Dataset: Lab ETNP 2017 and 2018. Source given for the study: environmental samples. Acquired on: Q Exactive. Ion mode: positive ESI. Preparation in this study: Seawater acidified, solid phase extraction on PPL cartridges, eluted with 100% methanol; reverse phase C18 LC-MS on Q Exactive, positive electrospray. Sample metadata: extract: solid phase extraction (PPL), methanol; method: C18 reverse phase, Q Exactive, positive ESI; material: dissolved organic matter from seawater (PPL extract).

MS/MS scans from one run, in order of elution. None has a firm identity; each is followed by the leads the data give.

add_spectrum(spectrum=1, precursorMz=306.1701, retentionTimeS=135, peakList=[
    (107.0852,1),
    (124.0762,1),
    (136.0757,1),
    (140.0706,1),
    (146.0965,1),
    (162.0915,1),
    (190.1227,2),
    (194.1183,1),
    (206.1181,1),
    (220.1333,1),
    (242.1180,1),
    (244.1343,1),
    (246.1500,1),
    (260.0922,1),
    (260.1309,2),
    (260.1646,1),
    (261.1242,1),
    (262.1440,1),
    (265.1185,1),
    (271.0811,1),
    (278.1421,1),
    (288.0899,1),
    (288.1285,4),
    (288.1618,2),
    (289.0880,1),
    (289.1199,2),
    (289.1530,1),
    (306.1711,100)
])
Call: Ion formula probably C17H24NO4+. Confidence 0.70.
Peaks:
- 306.1711 C17H24NO4+ (precursor)
- 262.1440 C15H20NO3+ loss of C2H4O
- 260.1646 C16H22NO2+ loss of CH2O2
- 244.1343 C15H18NO2+ loss of C2H6O2
- 242.1180 C15H16NO2+ loss of C2H8O2
- 220.1333 C13H18NO2+ loss of C4H6O2
- 206.1181 C12H16NO2+
- 194.1183 C11H16NO2+
- 190.1227 C12H16NO+
- 162.0915 C10H12NO+
- 146.0965 C10H12N+
- 140.0706 C7H10NO2+
- 136.0757 C8H10NO+
- 124.0762 C7H10NO+
- 107.0852 C8H11+

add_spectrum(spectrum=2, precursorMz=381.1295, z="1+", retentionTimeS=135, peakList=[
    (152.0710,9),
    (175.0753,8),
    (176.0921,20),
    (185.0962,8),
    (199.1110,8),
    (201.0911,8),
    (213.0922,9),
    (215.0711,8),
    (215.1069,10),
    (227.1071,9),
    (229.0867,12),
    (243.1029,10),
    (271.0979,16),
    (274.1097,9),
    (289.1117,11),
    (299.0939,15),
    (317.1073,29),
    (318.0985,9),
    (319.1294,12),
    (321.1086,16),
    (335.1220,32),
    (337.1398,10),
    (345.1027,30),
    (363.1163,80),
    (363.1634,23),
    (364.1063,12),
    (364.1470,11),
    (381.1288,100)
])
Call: Ion formula probably C17H21N2O8+. A better scan would help confirm this.

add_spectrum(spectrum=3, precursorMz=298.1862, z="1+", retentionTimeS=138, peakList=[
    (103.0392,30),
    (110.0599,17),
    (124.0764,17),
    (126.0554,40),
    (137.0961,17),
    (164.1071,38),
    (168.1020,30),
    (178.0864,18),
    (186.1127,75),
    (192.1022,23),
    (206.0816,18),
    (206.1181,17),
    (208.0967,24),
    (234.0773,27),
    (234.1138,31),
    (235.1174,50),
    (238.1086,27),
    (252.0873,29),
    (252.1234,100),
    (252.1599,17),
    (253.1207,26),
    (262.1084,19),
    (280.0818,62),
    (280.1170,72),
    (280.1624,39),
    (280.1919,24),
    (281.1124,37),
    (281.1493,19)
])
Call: Composition C12H28NO7+; not identified further. A better scan would help confirm this.

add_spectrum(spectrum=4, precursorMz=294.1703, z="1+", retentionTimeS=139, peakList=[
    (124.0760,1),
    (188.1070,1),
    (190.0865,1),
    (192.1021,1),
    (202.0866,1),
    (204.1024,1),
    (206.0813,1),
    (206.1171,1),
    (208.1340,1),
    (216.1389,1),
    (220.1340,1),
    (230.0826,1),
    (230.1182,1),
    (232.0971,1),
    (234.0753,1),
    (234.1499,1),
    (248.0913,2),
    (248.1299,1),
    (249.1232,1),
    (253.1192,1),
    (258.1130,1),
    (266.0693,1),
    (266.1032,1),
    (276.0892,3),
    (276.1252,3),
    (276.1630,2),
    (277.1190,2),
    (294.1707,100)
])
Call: Ion formula probably C16H24NO4+.

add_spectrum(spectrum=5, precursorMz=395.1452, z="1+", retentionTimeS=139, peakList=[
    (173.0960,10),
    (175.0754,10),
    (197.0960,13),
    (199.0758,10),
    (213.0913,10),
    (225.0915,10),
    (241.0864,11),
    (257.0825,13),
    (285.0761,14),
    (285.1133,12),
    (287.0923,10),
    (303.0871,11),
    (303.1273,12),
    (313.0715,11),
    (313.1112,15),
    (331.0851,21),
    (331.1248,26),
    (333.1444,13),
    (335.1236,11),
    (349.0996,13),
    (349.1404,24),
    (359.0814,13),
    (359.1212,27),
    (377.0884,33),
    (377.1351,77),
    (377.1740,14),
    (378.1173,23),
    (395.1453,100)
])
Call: Ion formula probably C18H23N2O8+. Confidence 0.56.
Peaks:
- 395.1453 C18H23N2O8+ (precursor)
- 378.1173 C18H20NO8+ loss of NH3
- 377.1351 C18H21N2O7+ loss of H2O
- 349.1404 C17H21N2O6+ loss of CH2O2
- 335.1236 C16H19N2O6+ loss of C2H4O2
- 333.1444 C17H21N2O5+ loss of CH2O3
- 313.0715 C17H13O6+ loss of CH10N2O2
- 303.0871 C16H15O6+ loss of C2H8N2O2
- 287.0923 C16H15O5+
- 285.1133 C17H17O4+
- 285.0761 C16H13O5+
- 241.0864 C15H13O3+
- 225.0915 C15H13O2+
- 213.0913 C14H13O2+
- 199.0758 C13H11O2+
- 197.0960 C14H13O+
- 175.0754 C11H11O2+
- 173.0960 C12H13O+

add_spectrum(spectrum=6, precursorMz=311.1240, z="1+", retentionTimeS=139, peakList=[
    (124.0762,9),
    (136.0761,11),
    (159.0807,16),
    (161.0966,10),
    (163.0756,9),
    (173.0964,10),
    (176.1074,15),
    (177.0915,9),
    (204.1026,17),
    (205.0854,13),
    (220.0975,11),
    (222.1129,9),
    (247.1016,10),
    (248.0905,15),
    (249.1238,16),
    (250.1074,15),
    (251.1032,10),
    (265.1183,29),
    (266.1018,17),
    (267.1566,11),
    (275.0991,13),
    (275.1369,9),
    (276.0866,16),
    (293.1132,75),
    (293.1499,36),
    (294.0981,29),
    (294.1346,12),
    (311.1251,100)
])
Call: Ion C14H19N2O6+, likely [M+H]+ of C14H18N2O6; structure open. Confidence 0.81.
Peaks:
- 311.1251 C14H19N2O6+ (precursor)
- 294.0981 C14H16NO6+ loss of NH3
- 293.1132 C14H17N2O5+ loss of H2O
- 276.0866 C14H14NO5+ loss of H2O + NH3
- 266.1018 C13H16NO5+ loss of CH3NO
- 265.1183 C13H17N2O4+ loss of CH2O2
- 251.1032 C12H15N2O4+ loss of C2H4O2
- 250.1074 C13H16NO4+ loss of CH3NO2
- 249.1238 C13H17N2O3+ loss of CH2O3
- 222.1129 C12H16NO3+ loss of C2H3NO3
- 220.0975 C12H14NO3+ loss of C2H5NO3
- 205.0854 C12H13O3+
- 204.1026 C12H14NO2+
- 177.0915 C11H13O2+
- 176.1074 C11H14NO+
- 173.0964 C12H13O+
- 163.0756 C10H11O2+
- 161.0966 C11H13O+
- 159.0807 C11H11O+
- 136.0761 C8H10NO+
- 124.0762 C7H10NO+

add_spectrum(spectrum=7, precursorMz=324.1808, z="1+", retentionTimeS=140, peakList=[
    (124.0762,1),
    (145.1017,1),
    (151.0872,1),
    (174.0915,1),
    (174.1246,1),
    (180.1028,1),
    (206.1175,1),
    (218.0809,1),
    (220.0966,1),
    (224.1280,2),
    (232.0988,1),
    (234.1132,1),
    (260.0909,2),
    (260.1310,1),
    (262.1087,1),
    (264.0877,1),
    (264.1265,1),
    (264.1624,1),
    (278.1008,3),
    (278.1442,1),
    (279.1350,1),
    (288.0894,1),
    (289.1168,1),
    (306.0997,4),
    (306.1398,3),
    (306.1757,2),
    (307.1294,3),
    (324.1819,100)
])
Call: Ion formula probably C17H26NO5+. A better scan would help confirm this.

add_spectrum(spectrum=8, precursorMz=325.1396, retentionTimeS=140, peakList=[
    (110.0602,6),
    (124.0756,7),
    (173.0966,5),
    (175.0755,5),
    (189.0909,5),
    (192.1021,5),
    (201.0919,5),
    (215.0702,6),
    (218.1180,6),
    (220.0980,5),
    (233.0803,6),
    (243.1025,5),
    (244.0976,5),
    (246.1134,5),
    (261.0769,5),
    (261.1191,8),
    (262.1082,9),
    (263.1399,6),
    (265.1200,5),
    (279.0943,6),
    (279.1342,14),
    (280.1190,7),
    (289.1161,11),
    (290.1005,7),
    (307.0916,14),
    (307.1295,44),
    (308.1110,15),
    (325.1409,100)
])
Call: Ion C15H21N2O6+, likely [M+H]+ of C15H20N2O6; structure open. Confidence 0.83.
Peaks:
- 325.1409 C15H21N2O6+ (precursor)
- 307.1295 C15H19N2O5+ loss of H2O
- 280.1190 C14H18NO5+ loss of CH3NO
- 279.1342 C14H19N2O4+ loss of CH2O2
- 263.1399 C14H19N2O3+ loss of CH2O3
- 262.1082 C14H16NO4+ loss of CH5NO2
- 261.0769 C14H13O5+ loss of CH8N2O
- 246.1134 C14H16NO3+ loss of CH5NO3
- 244.0976 C14H14NO3+ loss of CH7NO3
- 233.0803 C13H13O4+ loss of C2H8N2O2
- 218.1180 C13H16NO2+
- 215.0702 C13H11O3+
- 201.0919 C13H13O2+
- 192.1021 C11H14NO2+
- 189.0909 C12H13O2+
- 175.0755 C11H11O2+
- 173.0966 C12H13O+
- 124.0756 C7H10NO+
- 110.0602 C6H8NO+

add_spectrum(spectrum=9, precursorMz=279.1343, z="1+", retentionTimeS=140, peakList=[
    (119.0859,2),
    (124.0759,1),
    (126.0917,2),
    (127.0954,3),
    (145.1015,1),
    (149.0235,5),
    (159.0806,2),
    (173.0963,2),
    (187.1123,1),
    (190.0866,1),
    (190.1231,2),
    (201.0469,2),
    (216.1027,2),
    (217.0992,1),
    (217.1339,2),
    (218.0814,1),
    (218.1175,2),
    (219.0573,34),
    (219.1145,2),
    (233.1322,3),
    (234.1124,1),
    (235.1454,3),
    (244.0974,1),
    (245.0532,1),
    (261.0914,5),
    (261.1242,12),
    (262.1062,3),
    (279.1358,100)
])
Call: Neutral losses: H2O to 261.1242. Low-mass fragments fit 126.0917 C7H12NO+.

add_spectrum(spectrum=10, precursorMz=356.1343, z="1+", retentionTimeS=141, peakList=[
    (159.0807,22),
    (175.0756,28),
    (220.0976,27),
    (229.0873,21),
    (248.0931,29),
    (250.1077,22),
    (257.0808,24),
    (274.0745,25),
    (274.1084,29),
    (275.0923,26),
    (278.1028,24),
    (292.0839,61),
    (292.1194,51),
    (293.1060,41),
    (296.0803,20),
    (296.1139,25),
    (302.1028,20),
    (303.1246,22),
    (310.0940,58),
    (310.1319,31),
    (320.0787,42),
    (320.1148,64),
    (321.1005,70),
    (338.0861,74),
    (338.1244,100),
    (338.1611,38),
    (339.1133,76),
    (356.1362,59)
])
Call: Ion formula probably C16H22NO8+.

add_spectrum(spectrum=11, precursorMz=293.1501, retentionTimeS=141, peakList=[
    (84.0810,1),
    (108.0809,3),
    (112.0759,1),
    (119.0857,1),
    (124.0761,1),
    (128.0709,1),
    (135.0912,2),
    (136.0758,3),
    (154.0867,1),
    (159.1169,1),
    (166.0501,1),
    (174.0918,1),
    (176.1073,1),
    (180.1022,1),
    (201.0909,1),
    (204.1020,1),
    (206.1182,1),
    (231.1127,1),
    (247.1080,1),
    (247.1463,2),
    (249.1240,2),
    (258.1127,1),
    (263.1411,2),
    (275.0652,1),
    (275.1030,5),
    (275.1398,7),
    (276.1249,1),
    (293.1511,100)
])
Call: Ion C15H21N2O4+, likely [M+H]+ of C15H20N2O4; structure open. Confidence 0.73.
Peaks:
- 293.1511 C15H21N2O4+ (precursor)
- 275.1398 C15H19N2O3+ loss of H2O
- 258.1127 C15H16NO3+ loss of H2O + NH3
- 249.1240 C13H17N2O3+ loss of C2H4O
- 247.1080 C13H15N2O3+ loss of C2H6O
- 231.1127 C13H15N2O2+ loss of C2H6O2
- 206.1182 C12H16NO2+ loss of C3H5NO2
- 204.1020 C12H14NO2+ loss of C3H7NO2
- 201.0909 C13H13O2+ loss of C2H8N2O2
- 180.1022 C10H14NO2+
- 176.1073 C11H14NO+
- 174.0918 C11H12NO+
- 166.0501 C8H8NO3+
- 159.1169 C12H15+
- 154.0867 C8H12NO2+
- 136.0758 C8H10NO+
- 135.0912 C8H11N2+
- 128.0709 C6H10NO2+
- 124.0761 C7H10NO+
- 119.0857 C9H11+
- 112.0759 C6H10NO+
- 108.0809 C7H10N+
- 84.0810 C5H10N+

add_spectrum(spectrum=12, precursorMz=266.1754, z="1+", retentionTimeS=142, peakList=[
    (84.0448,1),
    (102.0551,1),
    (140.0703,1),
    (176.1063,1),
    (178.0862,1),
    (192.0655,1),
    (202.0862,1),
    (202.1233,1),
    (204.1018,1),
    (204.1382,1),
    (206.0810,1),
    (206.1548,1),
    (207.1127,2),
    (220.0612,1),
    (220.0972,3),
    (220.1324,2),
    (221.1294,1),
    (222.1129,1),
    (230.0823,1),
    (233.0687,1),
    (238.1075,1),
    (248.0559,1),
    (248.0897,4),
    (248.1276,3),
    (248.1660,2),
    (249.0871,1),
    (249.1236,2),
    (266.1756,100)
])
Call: Composition C15H24NO3+; not identified further.

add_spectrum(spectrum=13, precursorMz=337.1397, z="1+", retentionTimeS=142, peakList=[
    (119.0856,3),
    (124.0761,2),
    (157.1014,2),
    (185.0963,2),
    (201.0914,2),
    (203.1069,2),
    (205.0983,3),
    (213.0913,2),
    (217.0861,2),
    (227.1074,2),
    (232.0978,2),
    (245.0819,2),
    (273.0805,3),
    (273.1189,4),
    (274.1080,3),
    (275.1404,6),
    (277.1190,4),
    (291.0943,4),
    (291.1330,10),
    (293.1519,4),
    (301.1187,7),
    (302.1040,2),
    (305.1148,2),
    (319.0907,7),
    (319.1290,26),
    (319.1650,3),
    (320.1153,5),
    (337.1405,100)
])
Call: Ion formula probably C16H21N2O6+.

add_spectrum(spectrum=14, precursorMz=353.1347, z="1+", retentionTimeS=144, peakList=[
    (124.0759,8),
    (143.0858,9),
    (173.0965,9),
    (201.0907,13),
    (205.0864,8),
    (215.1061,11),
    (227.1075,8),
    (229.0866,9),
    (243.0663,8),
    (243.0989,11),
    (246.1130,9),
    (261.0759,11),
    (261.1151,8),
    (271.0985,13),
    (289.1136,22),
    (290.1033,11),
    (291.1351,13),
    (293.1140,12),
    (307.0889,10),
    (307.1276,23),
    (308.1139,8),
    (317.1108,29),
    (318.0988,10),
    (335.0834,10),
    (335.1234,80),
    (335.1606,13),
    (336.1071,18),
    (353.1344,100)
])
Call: Ion formula probably C16H21N2O7+. Confidence 0.60.
Peaks:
- 353.1344 C16H21N2O7+ (precursor)
- 336.1071 C16H18NO7+ loss of NH3
- 335.1234 C16H19N2O6+ loss of H2O
- 308.1139 C15H18NO6+ loss of CH3NO
- 293.1140 C14H17N2O5+ loss of C2H4O2
- 291.1351 C15H19N2O4+ loss of CH2O3
- 290.1033 C15H16NO5+ loss of CH5NO2
- 261.0759 C14H13O5+ loss of C2H8N2O2
- 246.1130 C14H16NO3+
- 243.0663 C14H11O4+
- 229.0866 C14H13O3+
- 227.1075 C15H15O2+
- 215.1061 C14H15O2+
- 205.0864 C12H13O3+
- 201.0907 C13H13O2+
- 173.0965 C12H13O+
- 143.0858 C11H11+
- 124.0759 C7H10NO+

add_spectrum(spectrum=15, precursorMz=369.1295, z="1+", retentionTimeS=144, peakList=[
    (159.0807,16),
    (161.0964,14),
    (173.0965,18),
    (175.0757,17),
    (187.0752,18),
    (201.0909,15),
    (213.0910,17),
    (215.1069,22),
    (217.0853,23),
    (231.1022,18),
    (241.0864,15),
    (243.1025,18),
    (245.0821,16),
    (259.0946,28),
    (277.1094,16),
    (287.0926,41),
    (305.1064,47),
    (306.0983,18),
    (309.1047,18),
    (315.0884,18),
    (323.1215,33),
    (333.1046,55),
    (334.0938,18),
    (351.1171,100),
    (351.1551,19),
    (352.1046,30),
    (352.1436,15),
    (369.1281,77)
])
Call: Composition C16H21N2O8+; not identified further. A better scan would help confirm this.

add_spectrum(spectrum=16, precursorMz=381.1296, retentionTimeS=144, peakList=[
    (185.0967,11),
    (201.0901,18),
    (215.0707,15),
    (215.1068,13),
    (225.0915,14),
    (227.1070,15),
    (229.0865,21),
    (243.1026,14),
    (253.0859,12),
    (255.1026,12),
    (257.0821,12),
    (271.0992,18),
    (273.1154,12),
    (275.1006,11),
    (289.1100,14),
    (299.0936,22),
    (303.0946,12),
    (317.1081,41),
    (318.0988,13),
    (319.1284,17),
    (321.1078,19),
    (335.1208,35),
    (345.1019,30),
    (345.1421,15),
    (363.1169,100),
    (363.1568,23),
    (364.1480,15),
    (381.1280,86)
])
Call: Ion formula probably C17H21N2O8+. A better scan would help confirm this.

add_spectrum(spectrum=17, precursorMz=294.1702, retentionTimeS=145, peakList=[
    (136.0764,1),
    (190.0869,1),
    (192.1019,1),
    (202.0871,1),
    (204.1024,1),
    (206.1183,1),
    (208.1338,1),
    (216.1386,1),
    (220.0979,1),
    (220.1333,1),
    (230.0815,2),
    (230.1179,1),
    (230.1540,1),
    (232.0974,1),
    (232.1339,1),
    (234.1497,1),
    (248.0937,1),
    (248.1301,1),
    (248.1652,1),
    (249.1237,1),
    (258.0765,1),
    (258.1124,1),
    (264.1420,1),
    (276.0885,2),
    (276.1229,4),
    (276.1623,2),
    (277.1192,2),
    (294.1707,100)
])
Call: Ion formula probably C16H24NO4+.

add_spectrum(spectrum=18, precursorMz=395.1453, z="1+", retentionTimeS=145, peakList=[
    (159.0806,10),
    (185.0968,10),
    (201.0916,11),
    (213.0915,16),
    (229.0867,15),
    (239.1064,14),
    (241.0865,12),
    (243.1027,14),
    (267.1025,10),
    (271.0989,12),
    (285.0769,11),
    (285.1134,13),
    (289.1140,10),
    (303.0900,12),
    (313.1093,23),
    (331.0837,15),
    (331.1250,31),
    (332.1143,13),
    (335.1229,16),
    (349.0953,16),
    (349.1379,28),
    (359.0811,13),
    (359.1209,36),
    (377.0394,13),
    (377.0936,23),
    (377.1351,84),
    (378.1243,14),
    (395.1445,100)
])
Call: Ion formula probably C18H23N2O8+. A better scan would help confirm this. Confidence 0.77.
Peaks:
- 395.1445 C18H23N2O8+ (precursor)
- 377.1351 C18H21N2O7+ loss of H2O
- 335.1229 C16H19N2O6+ loss of C2H4O2
- 285.0769 C16H13O5+
- 267.1025 C17H15O3+
- 243.1027 C15H15O3+
- 241.0865 C15H13O3+
- 239.1064 C16H15O2+
- 229.0867 C14H13O3+
- 213.0915 C14H13O2+
- 201.0916 C13H13O2+
- 185.0968 C13H13O+
- 159.0806 C11H11O+

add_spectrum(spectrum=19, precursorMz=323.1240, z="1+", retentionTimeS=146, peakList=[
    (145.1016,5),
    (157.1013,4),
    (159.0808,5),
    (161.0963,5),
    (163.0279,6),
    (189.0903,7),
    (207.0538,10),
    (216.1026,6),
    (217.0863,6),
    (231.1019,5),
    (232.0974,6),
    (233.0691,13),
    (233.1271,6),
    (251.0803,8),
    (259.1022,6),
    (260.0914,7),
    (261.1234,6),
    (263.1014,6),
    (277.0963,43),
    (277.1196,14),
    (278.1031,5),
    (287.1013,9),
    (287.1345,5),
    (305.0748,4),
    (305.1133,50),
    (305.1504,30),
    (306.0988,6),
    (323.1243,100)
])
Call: Composition C15H19N2O6+; not identified further.
